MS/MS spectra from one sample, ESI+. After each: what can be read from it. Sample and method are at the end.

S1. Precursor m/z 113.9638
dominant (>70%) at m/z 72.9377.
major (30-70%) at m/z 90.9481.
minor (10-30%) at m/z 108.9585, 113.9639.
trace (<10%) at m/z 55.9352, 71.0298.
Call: Probably not a sample metabolite as such: iron adduct ion, FeC2H4NO+. Confidence 0.97. Elutes at 4.6 min.

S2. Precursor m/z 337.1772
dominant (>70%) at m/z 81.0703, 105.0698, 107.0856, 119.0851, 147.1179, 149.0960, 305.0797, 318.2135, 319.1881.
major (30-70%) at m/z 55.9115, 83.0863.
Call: Ion formula probably C20H26NaO3+. A better scan would help confirm this. Confidence 0.83. Elutes at 4.6 min.
Structure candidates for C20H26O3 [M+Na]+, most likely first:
26% 4-Oxoretinoic acid, CC(C=CC1=C(C)C(=O)CCC1(C)C)=CC=CC(C)=CC(=O)O
74% something else

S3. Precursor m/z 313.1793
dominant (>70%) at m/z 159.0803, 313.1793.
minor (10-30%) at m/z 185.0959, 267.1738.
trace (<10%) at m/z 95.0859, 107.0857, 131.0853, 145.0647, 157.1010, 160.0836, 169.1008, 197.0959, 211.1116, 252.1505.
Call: Precursor loses CH2O2 to 267.1738. Peaks explained: 185.0959 C13H13O+, 159.0803 C11H11O+, 157.1010 C12H13+. Likely formula C20H24O3 ([M+H]+, ion C20H25O3+). Class: Prenol lipids. Confidence 0.82. Elutes at 4.6 min.
Structure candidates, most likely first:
9% C=C(C)c1ccc2c(c1)C(=O)CC1C(C)(C(=O)O)CCCC21C as [M+H]+ (in silico)
8% 15-Hydroxy-7-oxodehydroabietic acid, CC(C)(O)c1ccc2c(c1)C(=O)CC1C(C)(C(=O)O)CCCC21C as [M+H-H2O]+
83% something else

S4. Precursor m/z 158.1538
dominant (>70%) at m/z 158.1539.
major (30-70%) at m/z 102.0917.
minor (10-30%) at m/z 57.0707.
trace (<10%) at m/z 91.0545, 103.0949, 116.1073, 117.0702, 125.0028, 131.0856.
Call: Precursor loses C4H8 to 102.0917. Likely formula C9H19NO ([M+H]+, ion C9H20NO+). A better scan would help confirm this. Confidence 0.92. Elutes at 4.6 min.

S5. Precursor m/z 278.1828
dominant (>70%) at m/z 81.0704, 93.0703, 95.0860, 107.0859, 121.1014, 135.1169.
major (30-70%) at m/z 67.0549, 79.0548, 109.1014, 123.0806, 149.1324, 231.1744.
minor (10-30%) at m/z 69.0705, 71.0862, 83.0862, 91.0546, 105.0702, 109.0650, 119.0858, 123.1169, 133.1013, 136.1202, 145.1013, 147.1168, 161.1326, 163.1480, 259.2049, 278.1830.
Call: Likely formula C17H24O3 ([M+H]+, ion C17H25O3+). The selected precursor is its M+1 isotope peak. Confidence 0.83. Elutes at 4.6 min.

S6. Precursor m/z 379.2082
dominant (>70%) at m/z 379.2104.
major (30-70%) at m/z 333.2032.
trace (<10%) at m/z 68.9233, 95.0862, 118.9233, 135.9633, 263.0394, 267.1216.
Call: Precursor loses CH2O2 to 333.2032. Fragments with one fitting formula: 95.0862 C7H11+. Formula candidates: C17H35N2O3S2+ (score 0.17, explains 40%). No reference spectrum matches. Elutes at 4.6 min.

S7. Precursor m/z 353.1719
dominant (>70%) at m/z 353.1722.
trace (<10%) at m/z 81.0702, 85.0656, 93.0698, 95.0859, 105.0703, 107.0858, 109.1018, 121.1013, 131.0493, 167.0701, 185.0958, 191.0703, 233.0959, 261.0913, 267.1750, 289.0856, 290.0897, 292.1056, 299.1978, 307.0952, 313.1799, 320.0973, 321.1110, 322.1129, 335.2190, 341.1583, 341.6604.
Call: Ion formula probably C20H26NaO4+. A better scan would help confirm this. Elutes at 4.6 min.

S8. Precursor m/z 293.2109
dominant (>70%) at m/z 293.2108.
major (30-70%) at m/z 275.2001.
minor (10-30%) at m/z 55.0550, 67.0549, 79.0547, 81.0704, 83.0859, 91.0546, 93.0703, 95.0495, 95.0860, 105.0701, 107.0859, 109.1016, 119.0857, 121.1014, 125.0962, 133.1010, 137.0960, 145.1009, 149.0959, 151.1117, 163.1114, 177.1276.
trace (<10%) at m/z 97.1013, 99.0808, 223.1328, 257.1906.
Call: Precursor loses H2O to 275.2001, 2 H2O to 257.1906. Composition C18H29O3+; not identified further. Confidence 1.00. Elutes at 4.6 min.

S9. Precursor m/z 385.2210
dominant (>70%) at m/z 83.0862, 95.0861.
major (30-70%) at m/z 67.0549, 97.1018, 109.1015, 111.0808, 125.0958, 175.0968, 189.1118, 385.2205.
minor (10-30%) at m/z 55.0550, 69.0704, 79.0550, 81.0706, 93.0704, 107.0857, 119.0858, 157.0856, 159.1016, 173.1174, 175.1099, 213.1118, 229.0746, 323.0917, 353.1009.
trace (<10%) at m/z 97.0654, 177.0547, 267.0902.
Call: Fragments with one fitting formula: 173.1174 C9H17O3+, 159.1016 C8H15O3+, 111.0808 C7H11O+, 109.1015 C8H13+, 97.1018 C7H13+, 95.0861 C7H11+, 83.0862 C6H11+, 69.0704 C5H9+. Formula candidates: C20H33O7+ (score 0.17, explains 59%). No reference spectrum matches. Elutes at 4.7 min.

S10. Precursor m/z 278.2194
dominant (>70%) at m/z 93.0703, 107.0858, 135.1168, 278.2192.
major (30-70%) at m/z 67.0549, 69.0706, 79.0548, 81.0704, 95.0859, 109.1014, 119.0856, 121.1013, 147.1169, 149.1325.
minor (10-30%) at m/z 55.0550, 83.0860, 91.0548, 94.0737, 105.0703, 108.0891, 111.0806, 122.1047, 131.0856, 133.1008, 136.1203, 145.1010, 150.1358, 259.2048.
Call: Ion formula probably C18H29O2+. The selected precursor is its M+1 isotope peak. Confidence 0.88. Elutes at 4.7 min.

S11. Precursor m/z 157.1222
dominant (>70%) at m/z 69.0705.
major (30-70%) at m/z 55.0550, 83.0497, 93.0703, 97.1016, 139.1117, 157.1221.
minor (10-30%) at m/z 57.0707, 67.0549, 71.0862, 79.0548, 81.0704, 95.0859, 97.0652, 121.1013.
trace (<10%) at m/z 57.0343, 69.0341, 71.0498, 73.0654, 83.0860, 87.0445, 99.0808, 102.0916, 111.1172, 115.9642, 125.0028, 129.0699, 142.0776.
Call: Precursor loses H2O to 139.1117, 2 H2O to 121.1013, C2H4O2 to 97.1016. Peaks explained: 139.1117 C9H15O+, 93.0703 C7H9+, 83.0497 C5H7O+, 69.0705 C5H9+. Tentatively Delta-nonalactone, CCCCC1CCCC(=O)O1 or a related isomer (C9H16O2, [M+H]+). Class: Lactones. Confidence 0.50. Elutes at 4.7 min.
Structure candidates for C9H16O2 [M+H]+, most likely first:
28% Delta-nonalactone, CCCCC1CCCC(=O)O1
14% -Nonanolactone, CCCCCC1CCC(=O)O1
5% 3-Methyl-4-octanolide, CCCCC1OC(=O)CC1C
3% 4-Hydroxynonenal, CCCCCC(O)C=CC=O
50% something else

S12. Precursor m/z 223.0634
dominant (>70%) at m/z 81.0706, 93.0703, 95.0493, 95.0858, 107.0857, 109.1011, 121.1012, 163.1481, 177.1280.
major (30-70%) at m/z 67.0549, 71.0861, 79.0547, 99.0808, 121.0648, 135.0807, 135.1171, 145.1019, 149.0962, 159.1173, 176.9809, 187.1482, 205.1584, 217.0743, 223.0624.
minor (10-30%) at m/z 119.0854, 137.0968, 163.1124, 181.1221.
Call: Fragments with one fitting formula: 135.0807 C9H11O+, 107.0857 C8H11+, 99.0808 C6H11O+, 95.0858 C7H11+, 95.0493 C6H7O+, 93.0703 C7H9+, 79.0547 C6H7+, 71.0861 C5H11+. Formula: undetermined. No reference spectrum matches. Elutes at 4.7 min.

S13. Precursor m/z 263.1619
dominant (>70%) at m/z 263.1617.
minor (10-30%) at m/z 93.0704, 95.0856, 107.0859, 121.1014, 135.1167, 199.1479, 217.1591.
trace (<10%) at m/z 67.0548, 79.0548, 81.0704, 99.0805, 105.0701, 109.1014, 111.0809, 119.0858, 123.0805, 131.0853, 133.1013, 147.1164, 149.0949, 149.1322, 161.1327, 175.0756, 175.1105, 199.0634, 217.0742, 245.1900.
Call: Fragments with one fitting formula: 135.1167 C10H15+, 121.1014 C9H13+, 107.0859 C8H11+, 95.0856 C7H11+, 93.0704 C7H9+, 81.0704 C6H9+, 79.0548 C6H7+, 67.0548 C5H7+. Formula: undetermined. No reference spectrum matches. Elutes at 4.7 min.

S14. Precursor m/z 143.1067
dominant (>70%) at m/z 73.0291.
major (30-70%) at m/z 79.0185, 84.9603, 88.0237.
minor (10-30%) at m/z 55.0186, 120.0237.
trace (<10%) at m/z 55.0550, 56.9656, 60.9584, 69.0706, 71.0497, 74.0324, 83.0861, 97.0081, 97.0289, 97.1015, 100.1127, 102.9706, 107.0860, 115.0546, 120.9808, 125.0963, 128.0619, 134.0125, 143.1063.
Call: Likely formula C8H14O2 ([M+H]+, ion C8H15O2+). Elutes at 4.7 min.

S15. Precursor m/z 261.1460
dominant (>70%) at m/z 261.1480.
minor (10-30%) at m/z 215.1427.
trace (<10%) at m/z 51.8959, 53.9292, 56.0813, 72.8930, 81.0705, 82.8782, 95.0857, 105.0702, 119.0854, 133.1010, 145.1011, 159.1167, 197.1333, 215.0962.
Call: Composition C14H22NaO3+; not identified further. Another ion of the same compound would help confirm this. Confidence 0.98. Elutes at 4.7 min.

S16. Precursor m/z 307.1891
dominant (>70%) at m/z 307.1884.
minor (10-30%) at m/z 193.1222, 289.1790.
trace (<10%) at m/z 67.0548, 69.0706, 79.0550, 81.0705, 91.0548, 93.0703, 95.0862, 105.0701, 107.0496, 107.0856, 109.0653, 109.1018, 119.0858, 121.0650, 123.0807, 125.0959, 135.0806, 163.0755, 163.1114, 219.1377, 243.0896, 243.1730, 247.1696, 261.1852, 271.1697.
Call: Precursor loses H2O to 289.1790, 2 H2O to 271.1697, CH2O2 to 261.1852, C2H4O2 to 247.1696. Fragments with one fitting formula: 123.0807 C8H11O+, 119.0858 C9H11+, 109.1018 C8H13+, 107.0856 C8H11+, 107.0496 C7H7O+, 93.0703 C7H9+, 81.0705 C6H9+, 67.0548 C5H7+. Formula candidates: C13H28ClN4O2+ (score 0.19, explains 81%). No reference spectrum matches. Elutes at 4.8 min.

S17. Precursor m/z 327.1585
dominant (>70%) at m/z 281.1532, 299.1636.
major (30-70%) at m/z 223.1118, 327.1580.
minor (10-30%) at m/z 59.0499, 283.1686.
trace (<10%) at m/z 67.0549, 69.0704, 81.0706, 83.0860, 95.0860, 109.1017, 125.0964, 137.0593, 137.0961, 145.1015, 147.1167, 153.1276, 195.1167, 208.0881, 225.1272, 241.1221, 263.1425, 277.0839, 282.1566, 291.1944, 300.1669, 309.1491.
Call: Precursor loses CO to 299.1636, CO2 to 283.1686, CH2O2 to 281.1532. Composition C20H23O4+; not identified further. Confidence 1.00. Elutes at 4.8 min.
Structure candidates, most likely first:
32% CC12CCCC3(C)C1=C(OC2=O)C(=O)c1cc(C(C)(C)O)ccc13 as [M+H]+
6% Cc1c2c3c(cc(=O)c1C)CCC14C(=O)OC(CC1C)C(C2)C34O as [M+H]+
5% CC1(C(=O)O)CCCC2(C)C1=C(O)C(=O)c1cc(C(C)(C)O)ccc12 as [M+H-H2O]+
5% Cc1cc(=O)c(C)c2c3c1CC1C4CC(C)C(CC2)(C(=O)O4)C31O as [M+H]+
52% something else

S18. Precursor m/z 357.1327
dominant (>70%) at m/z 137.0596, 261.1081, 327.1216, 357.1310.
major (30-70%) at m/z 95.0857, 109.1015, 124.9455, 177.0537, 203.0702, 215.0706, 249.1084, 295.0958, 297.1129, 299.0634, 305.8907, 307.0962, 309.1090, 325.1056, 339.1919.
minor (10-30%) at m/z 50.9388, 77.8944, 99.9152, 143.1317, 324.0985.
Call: Precursor loses C2H4O2 to 297.1129. Ion formula probably C20H21O6+. Elutes at 4.8 min.

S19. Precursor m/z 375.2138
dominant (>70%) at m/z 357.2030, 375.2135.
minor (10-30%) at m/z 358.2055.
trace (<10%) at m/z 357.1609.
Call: Composition C20H32NaO5+; not identified further. Elutes at 4.8 min.

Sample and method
Instrument: Q Exactive
Run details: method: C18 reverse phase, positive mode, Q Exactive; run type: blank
Title: ONR Primary - Stool and Plasma
